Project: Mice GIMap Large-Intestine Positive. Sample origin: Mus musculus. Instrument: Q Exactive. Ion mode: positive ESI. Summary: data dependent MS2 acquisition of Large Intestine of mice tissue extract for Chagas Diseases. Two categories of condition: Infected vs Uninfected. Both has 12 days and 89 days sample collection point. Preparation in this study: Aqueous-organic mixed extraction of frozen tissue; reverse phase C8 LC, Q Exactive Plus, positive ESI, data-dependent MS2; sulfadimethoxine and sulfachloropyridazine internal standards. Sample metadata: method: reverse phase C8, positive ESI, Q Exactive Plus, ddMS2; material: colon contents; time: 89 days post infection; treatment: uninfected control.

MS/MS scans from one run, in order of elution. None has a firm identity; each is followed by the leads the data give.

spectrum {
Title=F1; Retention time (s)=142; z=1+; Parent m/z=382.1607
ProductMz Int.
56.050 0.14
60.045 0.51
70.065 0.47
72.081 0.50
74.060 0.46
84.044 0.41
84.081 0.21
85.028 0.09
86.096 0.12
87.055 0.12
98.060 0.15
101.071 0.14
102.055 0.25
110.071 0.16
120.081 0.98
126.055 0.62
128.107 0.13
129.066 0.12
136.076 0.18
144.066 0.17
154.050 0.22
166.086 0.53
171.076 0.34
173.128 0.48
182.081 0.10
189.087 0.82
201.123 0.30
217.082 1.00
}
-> Main product ions: 217.082 C8H13N2O5+, 189.087 C7H13N2O4+, 126.055 C6H8NO2+, 120.081 C8H10N+. Tentatively Asp-Thr-Phe, CC(O)C(NC(=O)C(N)CC(=O)O)C(=O)NC(Cc1ccccc1)C(=O)O or a related isomer (C17H23N3O7, [M+H]+). (p = 0.52).
Ranked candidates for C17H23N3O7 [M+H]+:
  Thr-Asp-Phe, CC(O)C(N)C(=O)NC(CC(=O)O)C(=O)NC(Cc1ccccc1)C(=O)O 11%
  Asp-Thr-Phe, CC(O)C(NC(=O)C(N)CC(=O)O)C(=O)NC(Cc1ccccc1)C(=O)O 7%
  Glu-Ser-Phe, NC(CCC(=O)O)C(=O)NC(CO)C(=O)NC(Cc1ccccc1)C(=O)O 3%
  something else 79%

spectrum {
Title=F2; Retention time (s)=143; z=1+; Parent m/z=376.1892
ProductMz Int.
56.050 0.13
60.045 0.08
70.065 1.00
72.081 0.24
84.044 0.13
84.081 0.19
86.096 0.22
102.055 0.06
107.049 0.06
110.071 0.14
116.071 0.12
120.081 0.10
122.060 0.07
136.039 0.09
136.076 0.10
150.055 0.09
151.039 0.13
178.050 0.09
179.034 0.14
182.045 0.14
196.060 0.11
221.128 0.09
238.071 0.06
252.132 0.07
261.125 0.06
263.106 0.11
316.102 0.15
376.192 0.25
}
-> By mass alone: 86.096 C5H12N+, 72.081 C4H10N+, 70.065 C4H8N+. Possible markers: 86.096 (leucine or isoleucine immonium), 70.065 (proline immonium). No formula scored well. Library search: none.

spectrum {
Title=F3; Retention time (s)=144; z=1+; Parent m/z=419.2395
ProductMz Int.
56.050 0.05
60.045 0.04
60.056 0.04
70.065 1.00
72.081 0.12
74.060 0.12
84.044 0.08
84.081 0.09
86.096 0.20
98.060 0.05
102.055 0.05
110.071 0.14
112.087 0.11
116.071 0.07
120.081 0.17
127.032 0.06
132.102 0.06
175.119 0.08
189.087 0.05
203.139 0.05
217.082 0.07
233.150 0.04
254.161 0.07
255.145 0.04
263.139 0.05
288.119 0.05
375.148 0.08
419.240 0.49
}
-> Peaks explained: 120.081 C8H10N+, 110.071 C5H8N3+, 86.096 C5H12N+, 70.065 C4H8N+. C20H31N6O4+; most likely C20H30N6O4 as [M+H]+. No structure assigned. (p = 0.88).
Ranked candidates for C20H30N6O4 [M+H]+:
  Pro-Arg-Phe, NC(N)=NCCCC(NC(=O)C1CCCN1)C(=O)NC(Cc1ccccc1)C(=O)O 19%
  something else 81%

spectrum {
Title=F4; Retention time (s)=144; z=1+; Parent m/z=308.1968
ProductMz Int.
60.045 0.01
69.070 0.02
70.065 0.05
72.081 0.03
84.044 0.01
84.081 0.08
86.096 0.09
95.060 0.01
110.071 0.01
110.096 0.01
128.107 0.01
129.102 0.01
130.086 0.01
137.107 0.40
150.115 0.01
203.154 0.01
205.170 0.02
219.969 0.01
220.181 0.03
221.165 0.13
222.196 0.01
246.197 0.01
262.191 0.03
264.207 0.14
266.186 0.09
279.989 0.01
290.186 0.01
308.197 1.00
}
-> Losses from the precursor: C2H2O to 266.186, CO2 to 264.207. Ion formula probably C16H26N3O3+. A better scan would help confirm this. (p = 0.70)

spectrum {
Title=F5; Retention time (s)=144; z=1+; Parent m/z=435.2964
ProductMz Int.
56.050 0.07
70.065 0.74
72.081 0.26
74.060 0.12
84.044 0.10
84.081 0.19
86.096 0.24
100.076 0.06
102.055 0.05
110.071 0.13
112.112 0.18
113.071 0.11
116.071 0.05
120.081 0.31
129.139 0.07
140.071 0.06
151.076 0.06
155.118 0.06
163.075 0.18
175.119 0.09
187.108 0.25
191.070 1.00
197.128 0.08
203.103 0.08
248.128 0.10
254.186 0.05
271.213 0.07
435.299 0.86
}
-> Candidate ion formulas, none certain: C23H39N4O4+, score 0.65. The first would be C23H38N4O4 as [M+H]+. Under C23H39N4O4+: fragment formulas: 191.070 C11H11O3+, 70.065 C4H8N+. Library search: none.

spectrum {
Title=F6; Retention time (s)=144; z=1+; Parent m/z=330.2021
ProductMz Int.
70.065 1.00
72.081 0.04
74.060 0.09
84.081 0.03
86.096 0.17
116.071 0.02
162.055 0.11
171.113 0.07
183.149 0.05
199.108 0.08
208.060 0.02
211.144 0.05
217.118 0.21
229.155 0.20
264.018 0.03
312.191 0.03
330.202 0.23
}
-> Assigned ions: 229.155 C11H21N2O3+, 217.118 C9H17N2O4+, 162.055 C9H8NO2+, 86.096 C5H12N+, 74.060 C3H8NO+, 70.065 C4H8N+. C15H28N3O5+; most likely C15H27N3O5 as [M+H]+. No structure assigned. Class: Carboxylic acids and derivatives. (p = 0.96).
Ranked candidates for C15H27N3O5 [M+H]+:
  Thr-Ile-Pro, CCC(C)C(NC(=O)C(N)C(C)O)C(=O)N1CCCC1C(=O)O 18%
  Thr-Pro-Ile, CCC(C)C(NC(=O)C1CCCN1C(=O)C(N)C(C)O)C(=O)O 4%
  something else 78%

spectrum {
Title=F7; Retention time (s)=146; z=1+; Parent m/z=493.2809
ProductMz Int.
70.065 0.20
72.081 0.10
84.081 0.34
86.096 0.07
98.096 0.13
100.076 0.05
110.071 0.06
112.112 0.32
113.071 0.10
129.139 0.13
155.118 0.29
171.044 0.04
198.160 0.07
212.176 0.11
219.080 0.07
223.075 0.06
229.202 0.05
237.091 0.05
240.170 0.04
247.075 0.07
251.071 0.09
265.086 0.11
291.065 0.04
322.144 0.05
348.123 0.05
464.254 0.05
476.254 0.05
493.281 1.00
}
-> Losses from the precursor: NH3 to 476.254. Peaks explained: 155.118 C8H15N2O+, 129.139 C7H17N2+, 112.112 C7H14N+, 98.096 C6H12N+, 84.081 C5H10N+, 70.065 C4H8N+. Tentatively O=C1CC2NCCCNCCCCN(CCCN1)C(=O)C1c3c(cccc32)OC1c1ccc(O)cc1 or a related isomer (C28H36N4O4, [M+H]+). (p = 0.52).
Ranked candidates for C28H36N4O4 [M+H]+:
  O=C1C2c3cc(ccc3OC2c2ccc(O)cc2)C2CC(O)=NCCCN1CCCCNCCCN2 30%
  O=C1CC2NCCCNCCCCN(CCCN1)C(=O)C1c3c(cccc32)OC1c1ccc(O)cc1 18%
  O=C1CC2NCCCNCCCCN(CCCN1)C(=O)C=Cc1ccc(O)c(c1)Oc1ccc2cc1 8%
  something else 44%

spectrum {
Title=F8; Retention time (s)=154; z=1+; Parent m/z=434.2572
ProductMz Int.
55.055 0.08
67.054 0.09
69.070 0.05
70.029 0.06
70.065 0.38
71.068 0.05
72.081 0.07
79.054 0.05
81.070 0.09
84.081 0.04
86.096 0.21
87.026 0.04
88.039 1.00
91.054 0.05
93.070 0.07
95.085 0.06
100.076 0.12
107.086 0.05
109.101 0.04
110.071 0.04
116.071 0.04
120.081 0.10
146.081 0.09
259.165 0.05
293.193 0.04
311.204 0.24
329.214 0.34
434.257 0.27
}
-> C21H40NO6S+; most likely C21H39NO6S as [M+H]+. No structure assigned. A better scan would help confirm this. (p = 0.85)

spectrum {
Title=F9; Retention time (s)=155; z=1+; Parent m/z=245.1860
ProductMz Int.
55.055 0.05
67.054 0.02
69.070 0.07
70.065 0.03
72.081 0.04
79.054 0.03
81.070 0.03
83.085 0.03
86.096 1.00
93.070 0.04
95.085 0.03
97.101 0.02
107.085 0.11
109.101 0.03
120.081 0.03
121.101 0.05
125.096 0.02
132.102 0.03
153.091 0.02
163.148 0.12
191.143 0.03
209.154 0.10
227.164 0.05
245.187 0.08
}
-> Assigned ions: 107.085 C8H11+, 86.096 C5H12N+. Tentatively H-Leu-Ile-OH, CCC(C)C(NC(=O)C(N)CC(C)C)C(=O)O or a related isomer (C12H24N2O3, [M+H]+). Class: Carboxylic acids and derivatives. (p = 0.56)

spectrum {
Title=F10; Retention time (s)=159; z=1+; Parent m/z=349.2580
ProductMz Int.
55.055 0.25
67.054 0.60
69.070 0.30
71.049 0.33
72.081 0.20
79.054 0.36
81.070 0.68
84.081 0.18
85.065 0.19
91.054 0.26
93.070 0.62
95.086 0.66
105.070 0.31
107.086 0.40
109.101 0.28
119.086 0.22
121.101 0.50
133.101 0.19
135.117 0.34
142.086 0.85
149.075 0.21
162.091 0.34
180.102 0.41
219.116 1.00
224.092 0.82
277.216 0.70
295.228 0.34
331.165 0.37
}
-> By mass alone: 142.086 C7H12NO2+, 95.086 C7H11+, 81.070 C6H9+. No formula scored well. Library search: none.

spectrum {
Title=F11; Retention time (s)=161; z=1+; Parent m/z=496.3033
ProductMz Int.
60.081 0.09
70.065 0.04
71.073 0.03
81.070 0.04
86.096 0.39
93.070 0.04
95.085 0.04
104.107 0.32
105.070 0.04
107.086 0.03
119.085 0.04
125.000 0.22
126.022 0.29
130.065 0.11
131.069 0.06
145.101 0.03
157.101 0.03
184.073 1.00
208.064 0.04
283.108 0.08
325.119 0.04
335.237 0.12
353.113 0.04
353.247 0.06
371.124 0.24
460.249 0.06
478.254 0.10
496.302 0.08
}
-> Fragment formulas: 184.073 C5H15NO4P+, 130.065 C9H8N+, 125.000 C2H6O4P+, 104.107 C5H14NO+, 86.096 C5H12N+, 60.081 C3H10N+. C23H47NO8P+; most likely C23H46NO8P as [M+H]+. No structure assigned. Class: Glycerophospholipids. (p = 0.90)

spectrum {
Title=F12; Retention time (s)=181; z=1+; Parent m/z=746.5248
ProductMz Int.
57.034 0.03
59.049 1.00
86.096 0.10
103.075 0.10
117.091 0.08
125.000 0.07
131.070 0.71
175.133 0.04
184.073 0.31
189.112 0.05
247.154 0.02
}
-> Candidate ion formulas, none certain: C40H78NO7P2+, score 0.66. The first would be C40H77NO7P2 as [M+H]+. Under C40H78NO7P2+: fragment formulas: 184.073 C5H15NO4P+, 131.070 C6H11O3+, 86.096 C5H12N+, 59.049 C3H7O+. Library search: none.

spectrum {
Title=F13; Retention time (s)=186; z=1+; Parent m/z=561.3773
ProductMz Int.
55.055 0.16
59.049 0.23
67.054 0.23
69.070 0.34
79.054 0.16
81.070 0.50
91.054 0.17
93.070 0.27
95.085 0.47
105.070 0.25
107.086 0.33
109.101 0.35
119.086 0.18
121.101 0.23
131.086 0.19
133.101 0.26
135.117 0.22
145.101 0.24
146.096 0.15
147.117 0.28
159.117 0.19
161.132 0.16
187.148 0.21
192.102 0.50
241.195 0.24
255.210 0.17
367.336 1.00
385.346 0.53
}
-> Losses from the precursor: C6H8O6 to 385.346. By mass alone: 109.101 C8H13+, 95.085 C7H11+, 81.070 C6H9+. No formula scored well. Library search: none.

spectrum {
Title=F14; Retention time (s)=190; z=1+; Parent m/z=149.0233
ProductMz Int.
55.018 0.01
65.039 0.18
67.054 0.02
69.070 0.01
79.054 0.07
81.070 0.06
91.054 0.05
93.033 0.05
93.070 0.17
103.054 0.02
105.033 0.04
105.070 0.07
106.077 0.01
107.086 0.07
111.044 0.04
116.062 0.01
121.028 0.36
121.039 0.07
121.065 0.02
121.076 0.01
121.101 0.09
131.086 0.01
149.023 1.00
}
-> Losses from the precursor: CO to 121.028. Fragment formulas: 121.028 C7H5O2+, 65.039 C5H5+. The ion is C8H5O3+.

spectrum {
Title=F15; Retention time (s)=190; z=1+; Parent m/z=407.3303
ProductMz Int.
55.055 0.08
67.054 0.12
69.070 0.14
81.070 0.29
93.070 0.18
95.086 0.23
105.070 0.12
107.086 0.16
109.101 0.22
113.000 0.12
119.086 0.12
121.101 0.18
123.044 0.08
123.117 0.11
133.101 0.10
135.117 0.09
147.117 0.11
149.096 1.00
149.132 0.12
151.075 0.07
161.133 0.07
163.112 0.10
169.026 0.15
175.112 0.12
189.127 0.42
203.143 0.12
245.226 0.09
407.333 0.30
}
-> Candidate ion formulas, none certain: C29H43O+, score 0.77. Under C29H43O+: assigned ions: 189.127 C13H17O+, 149.096 C10H13O+, 95.086 C7H11+, 81.070 C6H9+. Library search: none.
